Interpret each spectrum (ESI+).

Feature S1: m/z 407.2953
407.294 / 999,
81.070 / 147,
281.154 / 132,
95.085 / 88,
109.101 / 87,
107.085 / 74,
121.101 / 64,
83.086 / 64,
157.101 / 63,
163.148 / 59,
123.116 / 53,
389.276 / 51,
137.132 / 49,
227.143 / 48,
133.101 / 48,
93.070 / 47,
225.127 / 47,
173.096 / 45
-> Best ion formula, uncertain: C28H39O2+. RT 11.4 min.
Annotated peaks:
  81.070 C6H9+
  83.086 C6H11+
  93.070 C7H9+
  95.085 C7H11+
  107.085 C8H11+
  109.101 C8H13+
  123.116 C9H15+
  137.132 C10H17+
  157.101 C12H13+
  163.148 C12H19+
  173.096 C12H13O+
  225.127 C16H17O+
  227.143 C16H19O+
  281.154 C19H21O2+
  407.294 C28H39O2+ precursor

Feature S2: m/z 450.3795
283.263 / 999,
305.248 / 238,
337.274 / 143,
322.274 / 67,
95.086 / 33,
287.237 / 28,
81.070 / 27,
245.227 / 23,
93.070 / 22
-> The ion is C24H52NO6+. Much of the strong signal is not assigned to this ion. RT 11.5 min.

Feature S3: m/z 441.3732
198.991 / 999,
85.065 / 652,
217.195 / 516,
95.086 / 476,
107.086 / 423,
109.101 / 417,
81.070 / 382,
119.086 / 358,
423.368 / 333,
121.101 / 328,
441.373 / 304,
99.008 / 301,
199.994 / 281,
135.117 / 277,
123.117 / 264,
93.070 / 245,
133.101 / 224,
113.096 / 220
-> The ion is C30H49O2+. RT 11.6 min.
Annotated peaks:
  81.070 C6H9+
  85.065 C5H9O+
  93.070 C7H9+
  95.086 C7H11+
  107.086 C8H11+
  109.101 C8H13+
  113.096 C7H13O+
  119.086 C9H11+
  123.117 C9H15+
  135.117 C10H15+
  217.195 C16H25+
  441.373 C30H49O2+ precursor

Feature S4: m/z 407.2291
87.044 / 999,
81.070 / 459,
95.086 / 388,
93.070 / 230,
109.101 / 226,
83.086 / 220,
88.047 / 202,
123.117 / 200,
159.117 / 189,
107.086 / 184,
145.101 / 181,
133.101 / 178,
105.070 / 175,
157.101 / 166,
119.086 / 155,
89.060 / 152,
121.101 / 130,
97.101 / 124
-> Ion C20H39O4S2+, likely [M+H]+ of C20H38O4S2; structure open. A better scan would help confirm this. RT 11.7 min.
Annotated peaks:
  81.070 C6H9+
  83.086 C6H11+
  87.044 C4H7O2+
  93.070 C7H9+
  95.086 C7H11+
  97.101 C7H13+
  105.070 C8H9+
  107.086 C8H11+
  109.101 C8H13+
  119.086 C9H11+
  123.117 C9H15+
  145.101 C11H13+
  157.101 C12H13+
  159.117 C12H15+
Ranked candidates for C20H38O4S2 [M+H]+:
  CCCCC(CC)COC(=O)CSSCC(=O)OCC(CC)CCCC 0.33
  CC(C)CCCCCOC(=O)CSSCC(=O)OCCCCCC(C)C 0.05
  octyl 2-[(2-octoxy-2-oxoethyl)disulfanyl]acetate, CCCCCCCCOC(=O)CSSCC(=O)OCCCCCCCC 0.03
  something else 0.59

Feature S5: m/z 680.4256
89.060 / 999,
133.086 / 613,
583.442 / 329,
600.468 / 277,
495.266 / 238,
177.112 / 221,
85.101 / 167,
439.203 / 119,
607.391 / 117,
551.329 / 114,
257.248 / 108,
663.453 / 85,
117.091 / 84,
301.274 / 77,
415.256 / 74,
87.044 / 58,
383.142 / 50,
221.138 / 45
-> [M+NH4]+ of C30H62O13S; a weak lead is CCCCCCCCCCCCOCCOCCOCCOCCOCCOCCOCCOCCOCCOS(=O)(=O)O or something close to it. Likely class: Organic sulfuric acids and derivatives. RT 12.0 min.
Annotated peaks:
  85.101 C6H13+
  87.044 C4H7O2+
  89.060 C4H9O2+
  117.091 C6H13O2+
  177.112 C8H17O4+
  221.138 C10H21O5+
  257.248 C16H33O2+
  301.274 C18H37O3+
  583.442 C30H63O10+ (H3NO3S lost)
Ranked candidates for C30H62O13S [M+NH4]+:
  CCCCCCCCCCCCOCCOCCOCCOCCOCCOCCOCCOCCOCCOS(=O)(=O)O 0.58
  something else 0.42

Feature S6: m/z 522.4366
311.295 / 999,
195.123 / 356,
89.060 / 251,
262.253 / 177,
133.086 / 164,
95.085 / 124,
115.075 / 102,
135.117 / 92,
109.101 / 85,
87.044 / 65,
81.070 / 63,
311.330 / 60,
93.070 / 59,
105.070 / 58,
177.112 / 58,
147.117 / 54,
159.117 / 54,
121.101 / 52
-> The ion is C28H60NO7+. RT 12.0 min.
Annotated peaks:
  81.070 C6H9+
  87.044 C4H7O2+
  93.070 C7H9+
  95.085 C7H11+
  105.070 C8H9+
  109.101 C8H13+
  115.075 C6H11O2+
  135.117 C10H15+
  147.117 C11H15+
  159.117 C12H15+
  195.123 C8H19O5+
  262.253 C18H32N+
  311.330 C21H43O+

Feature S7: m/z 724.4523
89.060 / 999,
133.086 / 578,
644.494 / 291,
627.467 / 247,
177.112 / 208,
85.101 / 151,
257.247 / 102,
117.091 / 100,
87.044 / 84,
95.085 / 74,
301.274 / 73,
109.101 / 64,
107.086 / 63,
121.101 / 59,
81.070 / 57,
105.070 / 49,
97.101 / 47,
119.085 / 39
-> [M+NH4]+ of C32H66O14S; a weak lead is CCCCCCCCCCCCOCCOCCOCCOCCOCCOCCOCCOCCOCCOCCOS(=O)(=O)O or something close to it. RT 12.0 min.
Annotated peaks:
  81.070 C6H9+
  85.101 C6H13+
  87.044 C4H7O2+
  89.060 C4H9O2+
  95.085 C7H11+
  97.101 C7H13+
  105.070 C8H9+
  107.086 C8H11+
  109.101 C8H13+
  117.091 C6H13O2+
  177.112 C8H17O4+
  257.247 C16H33O2+
  301.274 C18H37O3+
  627.467 C32H67O11+ (H3NO3S lost)
Ranked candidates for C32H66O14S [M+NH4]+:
  CCCCCCCCCCCCOCCOCCOCCOCCOCCOCCOCCOCCOCCOCCOS(=O)(=O)O 0.65
  something else 0.35

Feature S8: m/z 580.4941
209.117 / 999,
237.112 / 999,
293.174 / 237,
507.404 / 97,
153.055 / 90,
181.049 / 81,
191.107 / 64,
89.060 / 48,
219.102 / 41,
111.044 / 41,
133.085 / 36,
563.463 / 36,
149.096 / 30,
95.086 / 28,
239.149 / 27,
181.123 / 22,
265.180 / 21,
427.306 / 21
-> Ion C35H66NO5+, likely [M+NH4]+ of C35H62O5; structure open. RT 12.2 min.
Annotated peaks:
  111.044 C6H7O2+
  153.055 C8H9O3+
  181.049 C9H9O4+
  191.107 C12H15O2+
  209.117 C12H17O3+
  219.102 C13H15O3+
  237.112 C13H17O4+
  293.174 C17H25O4+
  507.404 C31H55O5+ (C4H11N lost)

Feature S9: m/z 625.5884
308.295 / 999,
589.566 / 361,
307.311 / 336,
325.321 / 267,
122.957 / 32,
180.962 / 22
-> [M+H]+ of C38H76N2O4; a weak lead is CCCCCCC(O)CCCCCCCCCCC(=O)NCCNC(=O)CCCCCCCCCCC(O)CCCCCC or something close to it. RT 12.3 min.
Annotated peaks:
  307.311 C20H39N2+
  308.295 C20H38NO+
  325.321 C20H41N2O+
  589.566 C38H73N2O2+ (2 H2O lost)
Ranked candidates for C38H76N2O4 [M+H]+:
  CCCCCCC(O)CCCCCCCCCCC(=O)NCCNC(=O)CCCCCCCCCCC(O)CCCCCC 0.55
  something else 0.45

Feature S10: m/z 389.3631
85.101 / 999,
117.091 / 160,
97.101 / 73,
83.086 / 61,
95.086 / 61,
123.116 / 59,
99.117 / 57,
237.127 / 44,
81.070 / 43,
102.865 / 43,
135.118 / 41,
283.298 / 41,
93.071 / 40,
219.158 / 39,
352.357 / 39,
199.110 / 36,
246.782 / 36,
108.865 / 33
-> Ion C23H49O4+, likely [M+H]+ of C23H48O4; structure open. RT 12.3 min.
Annotated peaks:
  81.070 C6H9+
  83.086 C6H11+
  85.101 C6H13+
  95.086 C7H11+
  97.101 C7H13+
  99.117 C7H15+
  117.091 C6H13O2+
  123.116 C9H15+
  135.118 C10H15+
Ranked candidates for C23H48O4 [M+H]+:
  CCCCCCCCCCCCCCOCC(C)OCC(C)OCC(C)O 0.06
  2-[2-(2-heptadecoxyethoxy)ethoxy]ethanol, CCCCCCCCCCCCCCCCCOCCOCCOCCO 0.04
  something else 0.90

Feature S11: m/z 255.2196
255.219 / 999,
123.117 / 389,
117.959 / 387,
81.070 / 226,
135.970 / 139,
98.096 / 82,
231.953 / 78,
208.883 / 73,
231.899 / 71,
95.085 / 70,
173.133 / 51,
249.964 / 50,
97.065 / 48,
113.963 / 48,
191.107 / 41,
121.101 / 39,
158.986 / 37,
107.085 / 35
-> By mass alone: 98.096 C6H12N+. No confident formula. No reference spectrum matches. RT 13.1 min.

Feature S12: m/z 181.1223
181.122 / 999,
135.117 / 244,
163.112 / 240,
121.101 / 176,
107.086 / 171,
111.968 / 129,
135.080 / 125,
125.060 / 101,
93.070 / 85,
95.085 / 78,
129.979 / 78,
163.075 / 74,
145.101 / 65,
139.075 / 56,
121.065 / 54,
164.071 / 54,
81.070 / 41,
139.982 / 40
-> Likely Dihydroactinidiolide, CC1(C)CCCC2(C)OC(=O)C=C12 or a close isomer (C11H16O2, [M+H]+). RT 14.0 min.
Annotated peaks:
  81.070 C6H9+
  93.070 C7H9+ (C4H8O2 lost)
  95.085 C7H11+ (C4H6O2 lost)
  107.086 C8H11+ (C3H6O2 lost)
  121.065 C8H9O+ (C3H8O lost)
  125.060 C7H9O2+ (C4H8 lost)
  135.080 C9H11O+ (C2H6O lost)
  135.117 C10H15+ (CH2O2 lost)
  139.075 C8H11O2+ (C3H6 lost)
  145.101 C11H13+ (2 H2O lost)
  163.112 C11H15O+ (H2O lost)
  181.122 C11H17O2+ precursor
Ranked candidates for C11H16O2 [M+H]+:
  Dihydroactinidiolide, CC1(C)CCCC2(C)OC(=O)C=C12 0.50
  something else 0.50

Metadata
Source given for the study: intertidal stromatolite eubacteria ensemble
Mass spectrometer: Q Exactive
Sample: method: C18 reverse phase, positive ESI, Q Exactive; site: S3; material: pool water (dissolved organic matter); setting: stromatolite barrage pool
Dataset: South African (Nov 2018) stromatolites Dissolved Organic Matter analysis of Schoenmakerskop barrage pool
